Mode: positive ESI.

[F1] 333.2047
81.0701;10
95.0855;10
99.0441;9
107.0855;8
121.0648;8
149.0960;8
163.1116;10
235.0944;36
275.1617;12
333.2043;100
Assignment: C20H29O4+; most likely C20H28O4 as [M+H]+. No structure assigned. This scan alone may not settle the call. Retention time: 3.8 min.
Possible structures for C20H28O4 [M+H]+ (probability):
  5% dihydroxyretinoate, CC(C=CC1=C(C)C(O)CCC1(C)CO)=CC=CC(C)=CC(=O)O
  3% CC(=CC1CC(C)=CC(=O)O1)CCCC(C)C1=CC(=O)C(C)(C)O1
  3% C=C1OC(C=O)CC2(C)C1CCC1(C)C(C(C)=O)CC(C)C(=O)C21
  89% not listed
Peaks:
  333.2043 C20H29O4+ (precursor)
  163.1116 C11H15O+
  149.0960 C10H13O+
  121.0648 C8H9O+
  107.0855 C8H11+
  99.0441 C5H7O2+
  95.0855 C7H11+
  81.0701 C6H9+

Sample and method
Organism or sample type: Homo sapiens
Instrument: Q Exactive
Study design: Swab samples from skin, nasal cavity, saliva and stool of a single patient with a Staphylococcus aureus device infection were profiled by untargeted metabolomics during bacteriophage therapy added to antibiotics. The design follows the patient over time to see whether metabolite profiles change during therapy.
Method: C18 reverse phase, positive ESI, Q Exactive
Material: nasal cavity swab
Time: day 9
Extract: ethanol-water (1:1)
Clinical group: Staphylococcus aureus device infection
Treatment: bacteriophage therapy with antibiotics
Data set: Bacteriophage
